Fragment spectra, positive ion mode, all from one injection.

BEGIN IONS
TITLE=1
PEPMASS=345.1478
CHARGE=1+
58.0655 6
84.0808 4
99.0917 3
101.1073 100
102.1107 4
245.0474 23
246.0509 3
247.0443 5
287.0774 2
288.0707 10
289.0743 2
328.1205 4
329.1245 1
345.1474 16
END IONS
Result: [M+H]+ of C18H21ClN4O; best candidate, uncertain: CN1CCN(C(=O)c2ccccc2Nc2ccc(Cl)cc2N)CC1. Likely class: Benzene and substituted derivatives. Elutes at 2.3 min.
Annotated peaks: m/z 345.1474 C18H22ClN4O+ precursor; m/z 245.0474 C13H10ClN2O+; m/z 101.1073 C5H13N2+; m/z 84.0808 C5H10N+; m/z 58.0655 C3H8N+
Chance of each structure for C18H21ClN4O [M+H]+: 52% CN1CCN(C(=O)c2ccccc2Nc2ccc(Cl)cc2N)CC1; 48% other

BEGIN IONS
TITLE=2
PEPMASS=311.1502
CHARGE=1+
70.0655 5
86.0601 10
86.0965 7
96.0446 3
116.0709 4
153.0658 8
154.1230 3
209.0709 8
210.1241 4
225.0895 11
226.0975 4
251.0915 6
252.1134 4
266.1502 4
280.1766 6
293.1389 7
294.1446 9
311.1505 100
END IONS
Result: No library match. No confident formula. Neutral losses: H2O to 293.1389. By mass alone: 153.0658 C7H9N2O2+, 116.0709 C5H10NO2+, 96.0446 C5H6NO+, 86.0965 C5H12N+, 86.0601 C4H8NO+, 70.0655 C4H8N+. Commonly read as 86.0965 (leucine or isoleucine immonium), 70.0655 (proline immonium), though other structures fit. Elutes at 2.3 min.

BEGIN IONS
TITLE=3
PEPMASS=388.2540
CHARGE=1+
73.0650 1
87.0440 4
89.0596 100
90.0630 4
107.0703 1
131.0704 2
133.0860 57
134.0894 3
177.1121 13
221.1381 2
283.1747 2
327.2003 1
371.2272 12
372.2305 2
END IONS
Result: [M+NH4]+ of C16H34O9, probably Octaethylene glycol, OCCOCCOCCOCCOCCOCCOCCOCCO. Elutes at 2.4 min.
Annotated peaks: m/z 371.2272 C16H35O9+ (loss of NH3); m/z 177.1121 C8H17O4+ (*CCOCCOCCOCCO); m/z 133.0860 C6H13O3+ (*CCOCCOCCO); m/z 89.0596 C4H9O2+ (*CCOCCO); m/z 87.0440 C4H7O2+
Chance of each structure for C16H34O9 [M+NH4]+: 90% Octaethylene glycol, OCCOCCOCCOCCOCCOCCOCCOCCO; 10% other

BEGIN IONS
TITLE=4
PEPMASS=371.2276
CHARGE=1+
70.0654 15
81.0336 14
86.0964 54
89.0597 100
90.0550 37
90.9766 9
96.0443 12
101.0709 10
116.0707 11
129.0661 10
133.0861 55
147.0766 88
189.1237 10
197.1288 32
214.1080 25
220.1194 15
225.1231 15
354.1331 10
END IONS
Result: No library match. No confident formula. By mass alone: 147.0766 C5H11N2O3+, 133.0861 C6H13O3+, 129.0661 C5H9N2O2+, 116.0707 C5H10NO2+, 101.0709 C4H9N2O+, 96.0443 C5H6NO+, 90.0550 C3H8NO2+, 89.0597 C4H9O2+, 86.0964 C5H12N+, 81.0336 C5H5O+, 70.0654 C4H8N+. Commonly read as 133.0861 (polyethylene glycol unit), 89.0597 (polyethylene glycol unit), 86.0964 (leucine or isoleucine immonium), though other structures fit. Elutes at 2.4 min.

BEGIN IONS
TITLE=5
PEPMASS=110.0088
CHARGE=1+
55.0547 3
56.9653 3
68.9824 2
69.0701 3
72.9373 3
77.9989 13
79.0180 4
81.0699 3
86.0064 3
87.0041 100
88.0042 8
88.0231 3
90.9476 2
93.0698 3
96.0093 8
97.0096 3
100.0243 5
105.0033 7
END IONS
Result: Probably not a sample metabolite as such: magnesium adduct ion, MgC3H4NO2+. Elutes at 2.4 min.

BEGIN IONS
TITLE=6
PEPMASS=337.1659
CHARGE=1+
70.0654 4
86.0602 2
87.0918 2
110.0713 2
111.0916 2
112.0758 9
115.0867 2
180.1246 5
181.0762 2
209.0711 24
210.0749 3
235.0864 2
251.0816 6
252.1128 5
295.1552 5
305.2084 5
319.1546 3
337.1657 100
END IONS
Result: Tentative composition C19H21N4O2+. Elutes at 2.4 min.
Annotated peaks: m/z 337.1657 C19H21N4O2+ precursor; m/z 319.1546 C19H19N4O+ (loss of H2O); m/z 295.1552 C17H19N4O+ (loss of C2H2O); m/z 252.1128 C15H14N3O+ (loss of C4H7NO); m/z 251.0816 C15H11N2O2+ (loss of C4H10N2); m/z 235.0864 C15H11N2O+; m/z 209.0711 C13H9N2O+; m/z 181.0762 C12H9N2+; m/z 115.0867 C5H11N2O+; m/z 112.0758 C6H10NO+; m/z 111.0916 C6H11N2+; m/z 110.0713 C5H8N3+; m/z 87.0918 C4H11N2+; m/z 86.0602 C4H8NO+; m/z 70.0654 C4H8N+
Chance of each structure for C19H20N4O2 [M+H]+: 9% CC(=O)N1CCN(C2=NC(=C3CC=Cc4ccccc43)C(=O)N2)CC1; 8% CC(=O)N1CCN(C2=NC(=C3C=CCc4ccccc43)C(=O)N2)CC1; 5% Cc1cccc(-n2ccc(C#N)c2C(=O)N2CCC(C(N)=O)CC2)c1; 3% CC(=O)N1CCN(C(=O)c2c(C#N)ccn2-c2cccc(C)c2)CC1; 75% other

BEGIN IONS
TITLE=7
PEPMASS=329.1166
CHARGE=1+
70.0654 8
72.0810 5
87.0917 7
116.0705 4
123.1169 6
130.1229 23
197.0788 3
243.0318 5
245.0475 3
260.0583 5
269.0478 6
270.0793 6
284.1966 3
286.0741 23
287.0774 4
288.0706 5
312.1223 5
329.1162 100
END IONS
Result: Ion C17H18ClN4O+, likely [M+H]+ of C17H17ClN4O; structure open. Likely class: Benzodiazepines. This scan alone may not settle the call. Elutes at 2.4 min.
Annotated peaks: m/z 329.1162 C17H18ClN4O+ precursor; m/z 286.0741 C15H13ClN3O+ (loss of C2H5N); m/z 270.0793 C15H13ClN3+ (loss of C2H5NO); m/z 269.0478 C15H10ClN2O+ (loss of C2H8N2); m/z 260.0583 C13H11ClN3O+ (loss of C4H7N); m/z 245.0475 C13H10ClN2O+ (loss of C4H8N2); m/z 243.0318 C13H8ClN2O+ (loss of C4H10N2); m/z 123.1169 C9H15+; m/z 87.0917 C4H11N2+; m/z 72.0810 C4H10N+; m/z 70.0654 C4H8N+

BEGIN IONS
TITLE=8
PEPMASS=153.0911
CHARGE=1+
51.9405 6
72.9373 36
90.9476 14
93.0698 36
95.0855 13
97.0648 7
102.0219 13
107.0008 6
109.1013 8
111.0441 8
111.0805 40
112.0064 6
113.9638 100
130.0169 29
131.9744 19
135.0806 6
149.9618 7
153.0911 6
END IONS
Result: Ion formula C9H13O2+; adduct and structure open. This scan alone may not settle the call. Much of the strong signal is not assigned to this ion. Elutes at 2.4 min.

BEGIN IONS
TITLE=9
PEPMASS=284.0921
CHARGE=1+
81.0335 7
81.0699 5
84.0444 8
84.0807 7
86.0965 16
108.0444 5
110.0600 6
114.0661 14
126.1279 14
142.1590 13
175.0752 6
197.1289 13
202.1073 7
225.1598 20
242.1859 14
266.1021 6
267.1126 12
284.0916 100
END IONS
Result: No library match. No confident formula. By mass alone: 114.0661 C4H8N3O+, 110.0600 C6H8NO+, 108.0444 C6H6NO+, 86.0965 C5H12N+, 84.0807 C5H10N+, 84.0444 C4H6NO+, 81.0699 C6H9+, 81.0335 C5H5O+. Commonly read as 86.0965 (leucine or isoleucine immonium), 84.0807 (lysine or pipecolate immonium), 84.0444 (glutamate or glutamine fragment), though other structures fit. Elutes at 2.4 min.

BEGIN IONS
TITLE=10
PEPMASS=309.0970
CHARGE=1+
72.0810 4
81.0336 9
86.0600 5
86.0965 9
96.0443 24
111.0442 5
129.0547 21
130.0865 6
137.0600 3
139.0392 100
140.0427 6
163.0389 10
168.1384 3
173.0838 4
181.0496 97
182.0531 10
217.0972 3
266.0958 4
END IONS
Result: Tentative composition C15H17O7+. Elutes at 2.5 min.
Annotated peaks: m/z 181.0496 C9H9O4+; m/z 163.0389 C9H7O3+; m/z 139.0392 C7H7O3+; m/z 129.0547 C6H9O3+; m/z 111.0442 C6H7O2+; m/z 81.0336 C5H5O+

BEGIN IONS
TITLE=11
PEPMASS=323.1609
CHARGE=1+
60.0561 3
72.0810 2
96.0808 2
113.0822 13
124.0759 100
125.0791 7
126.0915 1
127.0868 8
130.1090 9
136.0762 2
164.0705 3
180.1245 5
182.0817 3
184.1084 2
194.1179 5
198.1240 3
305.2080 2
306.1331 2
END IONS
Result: Ion C16H23N2O5+, likely [M+H]+ of C16H22N2O5; structure open. This scan alone may not settle the call. Elutes at 2.5 min.
Annotated peaks: m/z 194.1179 C11H16NO2+; m/z 127.0868 C6H11N2O+; m/z 124.0759 C7H10NO+

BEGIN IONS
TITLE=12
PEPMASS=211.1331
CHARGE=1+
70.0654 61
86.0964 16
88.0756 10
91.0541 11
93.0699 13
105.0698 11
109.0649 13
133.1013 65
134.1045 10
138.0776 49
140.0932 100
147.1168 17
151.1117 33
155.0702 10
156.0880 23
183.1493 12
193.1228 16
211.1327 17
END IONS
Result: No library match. No confident formula. Neutral losses: H2O to 193.1228, C2H4O2 to 151.1117, CH2O2 + H2O to 147.1168. By mass alone: 155.0702 C8H11O3+, 151.1117 C10H15O+, 147.1168 C11H15+, 133.1013 C10H13+, 109.0649 C7H9O+, 105.0698 C8H9+, 93.0699 C7H9+, 91.0541 C7H7+, 88.0756 C4H10NO+, 86.0964 C5H12N+. Commonly read as 86.0964 (leucine or isoleucine immonium), though other structures fit. Elutes at 2.5 min.

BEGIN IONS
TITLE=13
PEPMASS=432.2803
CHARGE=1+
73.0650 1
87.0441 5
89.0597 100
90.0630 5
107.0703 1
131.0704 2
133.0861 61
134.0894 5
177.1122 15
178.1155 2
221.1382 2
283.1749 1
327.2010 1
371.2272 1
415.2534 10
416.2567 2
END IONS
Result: [M+NH4]+ of C18H38O10, probably Nonaethylene glycol, OCCOCCOCCOCCOCCOCCOCCOCCOCCO. Likely class: Organooxygen compounds. Elutes at 2.5 min.
Annotated peaks: m/z 415.2534 C18H39O10+ (loss of NH3); m/z 177.1122 C8H17O4+ (*CCOCCOCCOCCO); m/z 133.0861 C6H13O3+ (*CCOCCOCCO); m/z 89.0597 C4H9O2+ (*CCOCCO); m/z 87.0441 C4H7O2+
Chance of each structure for C18H38O10 [M+NH4]+: 88% Nonaethylene glycol, OCCOCCOCCOCCOCCOCCOCCOCCOCCO; 12% other

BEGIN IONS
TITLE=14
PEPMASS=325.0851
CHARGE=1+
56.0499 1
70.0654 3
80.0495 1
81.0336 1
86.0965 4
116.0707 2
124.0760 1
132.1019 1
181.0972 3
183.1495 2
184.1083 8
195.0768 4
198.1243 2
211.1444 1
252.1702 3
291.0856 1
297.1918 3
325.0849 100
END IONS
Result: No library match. No confident formula. By mass alone: 124.0760 C7H10NO+, 116.0707 C5H10NO2+, 86.0965 C5H12N+, 81.0336 C5H5O+, 80.0495 C5H6N+, 70.0654 C4H8N+, 56.0499 C3H6N+. Commonly read as 86.0965 (leucine or isoleucine immonium), 70.0654 (proline immonium), though other structures fit. Elutes at 2.5 min.

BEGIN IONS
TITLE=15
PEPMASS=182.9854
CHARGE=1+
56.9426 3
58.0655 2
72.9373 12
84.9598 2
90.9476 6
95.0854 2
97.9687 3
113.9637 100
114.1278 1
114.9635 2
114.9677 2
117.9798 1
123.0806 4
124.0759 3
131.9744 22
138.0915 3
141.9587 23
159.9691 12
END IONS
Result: Reads as inorganic or metal-containing ion. Elutes at 2.5 min.

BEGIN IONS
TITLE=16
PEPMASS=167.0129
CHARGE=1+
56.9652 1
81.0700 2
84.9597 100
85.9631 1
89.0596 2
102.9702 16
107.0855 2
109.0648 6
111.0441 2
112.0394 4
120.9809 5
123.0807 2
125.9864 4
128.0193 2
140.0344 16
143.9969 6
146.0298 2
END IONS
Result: Reads as inorganic or metal-containing ion. Elutes at 2.5 min.

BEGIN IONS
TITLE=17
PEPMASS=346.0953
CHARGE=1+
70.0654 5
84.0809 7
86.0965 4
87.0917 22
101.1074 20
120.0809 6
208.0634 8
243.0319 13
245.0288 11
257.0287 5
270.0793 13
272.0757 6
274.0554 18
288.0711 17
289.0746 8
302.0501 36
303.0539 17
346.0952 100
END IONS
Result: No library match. No confident formula. By mass alone: 120.0809 C8H10N+, 101.1074 C5H13N2+, 87.0917 C4H11N2+, 86.0965 C5H12N+, 84.0809 C5H10N+, 70.0654 C4H8N+. Commonly read as 120.0809 (phenylalanine immonium), 84.0809 (lysine or pipecolate immonium), though other structures fit. Elutes at 2.5 min.

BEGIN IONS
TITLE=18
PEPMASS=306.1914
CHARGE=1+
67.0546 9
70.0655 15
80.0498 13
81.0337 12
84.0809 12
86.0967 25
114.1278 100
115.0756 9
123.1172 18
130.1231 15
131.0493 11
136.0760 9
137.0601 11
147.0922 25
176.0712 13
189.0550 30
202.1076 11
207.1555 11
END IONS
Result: Tentatively amiprilose, CN(C)CCCOC1C(C(O)CO)OC2OC(C)(C)OC21 or a related isomer (C14H27NO6, [M+H]+). This scan alone may not settle the call. Elutes at 2.5 min.
Annotated peaks: m/z 202.1076 C9H16NO4+; m/z 137.0601 C8H9O2+; m/z 136.0760 C8H10NO+; m/z 131.0493 C9H7O+; m/z 130.1231 C7H16NO+; m/z 123.1172 C9H15+; m/z 115.0756 C6H11O2+; m/z 114.1278 C7H16N+; m/z 86.0967 C5H12N+; m/z 84.0809 C5H10N+; m/z 81.0337 C5H5O+; m/z 80.0498 C5H6N+; m/z 70.0655 C4H8N+; m/z 67.0546 C5H7+
Chance of each structure for C14H27NO6 [M+H]+: 31% amiprilose, CN(C)CCCOC1C(C(O)CO)OC2OC(C)(C)OC21; 69% other

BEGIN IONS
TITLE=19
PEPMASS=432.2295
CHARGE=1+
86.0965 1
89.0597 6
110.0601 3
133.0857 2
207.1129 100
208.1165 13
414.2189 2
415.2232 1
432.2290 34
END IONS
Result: Ion C23H31FN3O4+, likely [M+H]+ of C23H30FN3O4; structure open. Elutes at 2.6 min.
Annotated peaks: m/z 432.2290 C23H31FN3O4+ precursor; m/z 207.1129 C11H15N2O2+
Chance of each structure for C23H30FN3O4 [M+H]+: 13% Cc1nc2n(c(=O)c1CCN1CCC(C(O)c3ccc(F)cc3O)CC1)CCCC2O (in silico); 87% other

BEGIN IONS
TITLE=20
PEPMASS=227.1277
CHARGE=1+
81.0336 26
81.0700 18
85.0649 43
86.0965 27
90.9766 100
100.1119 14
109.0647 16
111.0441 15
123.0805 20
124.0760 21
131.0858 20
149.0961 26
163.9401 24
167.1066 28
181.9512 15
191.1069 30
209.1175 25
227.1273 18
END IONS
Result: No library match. No confident formula. Neutral losses: H2O to 209.1175, 2 H2O to 191.1069, C2H4O2 to 167.1066, C6H10O4 to 81.0700. By mass alone: 149.0961 C10H13O+, 123.0805 C8H11O+, 111.0441 C6H7O2+, 109.0647 C7H9O+, 86.0965 C5H12N+, 85.0649 C5H9O+, 81.0700 C6H9+, 81.0336 C5H5O+. Commonly read as 86.0965 (leucine or isoleucine immonium), though other structures fit. Elutes at 2.6 min.

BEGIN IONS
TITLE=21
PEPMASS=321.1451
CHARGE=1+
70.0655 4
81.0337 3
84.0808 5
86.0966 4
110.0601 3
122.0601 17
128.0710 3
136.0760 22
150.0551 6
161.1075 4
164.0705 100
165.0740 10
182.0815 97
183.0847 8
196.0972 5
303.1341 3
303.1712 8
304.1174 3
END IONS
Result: Tentative composition C16H21N2O5+. Another ion of the same compound would help confirm this. Elutes at 2.6 min.
Annotated peaks: m/z 196.0972 C10H14NO3+; m/z 182.0815 C9H12NO3+; m/z 164.0705 C9H10NO2+; m/z 161.1075 C10H13N2+; m/z 150.0551 C8H8NO2+; m/z 136.0760 C8H10NO+; m/z 122.0601 C7H8NO+; m/z 84.0808 C5H10N+; m/z 70.0655 C4H8N+

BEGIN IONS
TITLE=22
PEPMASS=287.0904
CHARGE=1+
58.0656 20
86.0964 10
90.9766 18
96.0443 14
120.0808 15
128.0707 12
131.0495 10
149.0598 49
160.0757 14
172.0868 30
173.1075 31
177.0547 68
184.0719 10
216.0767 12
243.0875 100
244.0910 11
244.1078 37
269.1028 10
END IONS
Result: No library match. No confident formula. By mass alone: 172.0868 C10H10N3+, 128.0707 C6H10NO2+, 120.0808 C8H10N+, 96.0443 C5H6NO+, 86.0964 C5H12N+, 58.0656 C3H8N+. Commonly read as 120.0808 (phenylalanine immonium), though other structures fit. Elutes at 2.6 min.

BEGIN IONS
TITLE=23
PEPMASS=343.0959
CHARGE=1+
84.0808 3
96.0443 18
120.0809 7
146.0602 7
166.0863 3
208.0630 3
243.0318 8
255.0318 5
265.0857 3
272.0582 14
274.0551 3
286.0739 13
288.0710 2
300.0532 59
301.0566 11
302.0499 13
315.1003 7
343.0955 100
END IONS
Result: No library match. Ranked ion formulas (unconfirmed): C14H19N2O6S+ 0.71. Top candidate: [M+H]+ of C14H18N2O6S. If C14H19N2O6S+: assigned ions: 315.1003 C13H19N2O5S+, 300.0532 C12H14NO6S+, 286.0739 C12H16NO5S+, 272.0582 C11H14NO5S+, 255.0318 C11H11O5S+, 243.0318 C10H11O5S+, 166.0863 C9H12NO2+, 146.0602 C9H8NO+, 120.0809 C8H10N+, 96.0443 C5H6NO+, 84.0808 C5H10N+. Neutral losses: CO to 315.1003. Elutes at 2.6 min.

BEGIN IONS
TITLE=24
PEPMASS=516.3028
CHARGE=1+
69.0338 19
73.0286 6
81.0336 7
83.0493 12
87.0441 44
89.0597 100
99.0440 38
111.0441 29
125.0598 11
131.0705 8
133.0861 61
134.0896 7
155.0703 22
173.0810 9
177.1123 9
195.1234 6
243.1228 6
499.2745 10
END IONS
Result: Tentative composition C22H46NO12+. Elutes at 2.6 min.
Annotated peaks: m/z 499.2745 C22H43O12+ (loss of NH3); m/z 243.1228 C12H19O5+; m/z 195.1234 C8H19O5+; m/z 177.1123 C8H17O4+; m/z 173.0810 C8H13O4+; m/z 155.0703 C8H11O3+; m/z 133.0861 C6H13O3+; m/z 131.0705 C6H11O3+; m/z 125.0598 C7H9O2+; m/z 111.0441 C6H7O2+; m/z 99.0440 C5H7O2+; m/z 89.0597 C4H9O2+; m/z 87.0441 C4H7O2+; m/z 83.0493 C5H7O+; m/z 81.0336 C5H5O+; m/z 73.0286 C3H5O2+; m/z 69.0338 C4H5O+
Chance of each structure for C22H42O12 [M+NH4]+: 28% OCCOCCOCCOCCOC1COC2C(OCCOCCOCCOCCO)COC12; 6% O=C(CCCCC(=O)OCCOCCOCCOCCO)OCCOCCOCCOCCO; 3% OCCOCCOCCOCCOCCOC1COC2C(OCCOCCOCCO)COC12 (in silico); 63% other

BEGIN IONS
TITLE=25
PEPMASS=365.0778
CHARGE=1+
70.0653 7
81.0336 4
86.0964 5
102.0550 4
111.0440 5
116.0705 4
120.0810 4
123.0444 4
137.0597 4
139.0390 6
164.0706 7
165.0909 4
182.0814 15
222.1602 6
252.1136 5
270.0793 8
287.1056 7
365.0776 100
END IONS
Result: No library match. No confident formula. By mass alone: 139.0390 C7H7O3+, 123.0444 C7H7O2+, 120.0810 C8H10N+, 116.0705 C5H10NO2+, 111.0440 C6H7O2+, 102.0550 C4H8NO2+, 86.0964 C5H12N+, 81.0336 C5H5O+, 70.0653 C4H8N+. Commonly read as 120.0810 (phenylalanine immonium), 86.0964 (leucine or isoleucine immonium), 70.0653 (proline immonium), though other structures fit. Elutes at 2.6 min.

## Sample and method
Source: Homo sapiens
Mass spectrometer: Q Exactive
Study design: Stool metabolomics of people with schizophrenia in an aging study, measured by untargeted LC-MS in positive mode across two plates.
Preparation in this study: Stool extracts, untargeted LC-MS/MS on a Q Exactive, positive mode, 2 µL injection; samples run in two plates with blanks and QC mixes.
Material: stool
Clinical group: schizophrenia
Method: positive mode, Q Exactive
Study: Schizophrenia and aging study
